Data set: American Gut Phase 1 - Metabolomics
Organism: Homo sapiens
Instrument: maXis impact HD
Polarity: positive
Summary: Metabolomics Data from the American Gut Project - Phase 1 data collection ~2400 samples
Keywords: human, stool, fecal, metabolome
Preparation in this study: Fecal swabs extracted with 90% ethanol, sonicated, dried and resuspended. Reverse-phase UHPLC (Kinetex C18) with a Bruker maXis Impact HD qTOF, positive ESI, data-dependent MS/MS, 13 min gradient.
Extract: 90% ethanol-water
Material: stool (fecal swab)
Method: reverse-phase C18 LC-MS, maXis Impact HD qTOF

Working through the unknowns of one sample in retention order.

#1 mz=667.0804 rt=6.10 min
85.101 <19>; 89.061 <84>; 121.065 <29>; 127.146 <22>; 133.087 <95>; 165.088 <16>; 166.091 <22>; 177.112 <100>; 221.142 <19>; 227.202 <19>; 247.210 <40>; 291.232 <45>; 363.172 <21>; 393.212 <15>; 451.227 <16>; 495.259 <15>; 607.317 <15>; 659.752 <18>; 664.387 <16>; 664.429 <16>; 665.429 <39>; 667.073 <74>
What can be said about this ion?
By mass alone: 121.065 C8H9O+, 85.101 C6H13+. No confident formula. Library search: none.

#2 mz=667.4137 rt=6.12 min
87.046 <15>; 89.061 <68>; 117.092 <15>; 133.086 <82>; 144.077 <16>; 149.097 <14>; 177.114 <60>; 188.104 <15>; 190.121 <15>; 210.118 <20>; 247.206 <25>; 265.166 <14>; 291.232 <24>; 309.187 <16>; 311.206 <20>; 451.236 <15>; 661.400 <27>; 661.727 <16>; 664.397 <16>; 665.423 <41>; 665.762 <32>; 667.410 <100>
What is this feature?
By mass alone: 149.097 C10H13O+, 89.061 C4H9O2+. Possible markers: 89.061 (polyethylene glycol unit). No confident formula. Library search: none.

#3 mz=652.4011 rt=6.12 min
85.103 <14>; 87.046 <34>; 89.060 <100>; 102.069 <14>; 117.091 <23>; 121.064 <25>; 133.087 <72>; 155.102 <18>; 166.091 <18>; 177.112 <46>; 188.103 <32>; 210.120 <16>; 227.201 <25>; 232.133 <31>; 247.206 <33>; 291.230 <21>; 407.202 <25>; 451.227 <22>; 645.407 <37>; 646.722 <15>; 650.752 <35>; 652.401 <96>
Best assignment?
Ion formula probably C35H58NO10+. This spectrum alone may not be enough to confirm it.

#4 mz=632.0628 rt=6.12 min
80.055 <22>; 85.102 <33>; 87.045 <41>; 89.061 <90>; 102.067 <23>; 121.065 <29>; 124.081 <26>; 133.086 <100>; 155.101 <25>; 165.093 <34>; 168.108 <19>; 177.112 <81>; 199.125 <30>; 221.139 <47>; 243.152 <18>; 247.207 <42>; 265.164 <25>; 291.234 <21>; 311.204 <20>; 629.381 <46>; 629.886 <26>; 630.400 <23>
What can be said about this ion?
By mass alone: 121.065 C8H9O+, 87.045 C4H7O2+, 85.102 C6H13+. No confident formula. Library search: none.

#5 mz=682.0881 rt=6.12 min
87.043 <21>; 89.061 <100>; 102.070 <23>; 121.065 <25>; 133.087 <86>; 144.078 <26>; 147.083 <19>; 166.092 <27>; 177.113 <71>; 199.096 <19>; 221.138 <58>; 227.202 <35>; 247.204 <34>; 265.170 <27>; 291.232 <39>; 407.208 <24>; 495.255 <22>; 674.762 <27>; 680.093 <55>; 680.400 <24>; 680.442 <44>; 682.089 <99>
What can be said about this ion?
By mass alone: 121.065 C8H9O+. No confident formula. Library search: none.

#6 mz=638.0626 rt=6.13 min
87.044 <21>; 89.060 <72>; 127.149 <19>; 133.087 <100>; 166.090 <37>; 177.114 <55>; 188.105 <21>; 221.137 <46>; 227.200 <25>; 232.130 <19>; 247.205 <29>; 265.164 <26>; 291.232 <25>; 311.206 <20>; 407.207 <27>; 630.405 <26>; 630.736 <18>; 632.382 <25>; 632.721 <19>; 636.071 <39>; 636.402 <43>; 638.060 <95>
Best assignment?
By mass alone: 127.149 C9H19+, 89.060 C4H9O2+, 87.044 C4H7O2+. Possible markers: 89.060 (polyethylene glycol unit). No confident formula. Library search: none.

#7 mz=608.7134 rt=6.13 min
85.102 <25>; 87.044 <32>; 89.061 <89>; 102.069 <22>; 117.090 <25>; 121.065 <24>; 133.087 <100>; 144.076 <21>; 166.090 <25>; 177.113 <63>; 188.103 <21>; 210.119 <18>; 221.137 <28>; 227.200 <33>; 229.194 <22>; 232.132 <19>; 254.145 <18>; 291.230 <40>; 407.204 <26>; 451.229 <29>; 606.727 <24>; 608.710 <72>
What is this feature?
By mass alone: 144.076 C5H10N3O2+, 121.065 C8H9O+, 87.044 C4H7O2+, 85.102 C6H13+. No confident formula. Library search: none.

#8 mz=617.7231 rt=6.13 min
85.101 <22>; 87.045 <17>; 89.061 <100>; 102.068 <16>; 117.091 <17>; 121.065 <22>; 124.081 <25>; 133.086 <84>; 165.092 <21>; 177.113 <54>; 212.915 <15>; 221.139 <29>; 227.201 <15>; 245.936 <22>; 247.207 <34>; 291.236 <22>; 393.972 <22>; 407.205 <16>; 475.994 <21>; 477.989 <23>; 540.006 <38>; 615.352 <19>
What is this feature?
By mass alone: 165.092 C10H13O2+, 121.065 C8H9O+, 85.101 C6H13+. No confident formula. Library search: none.
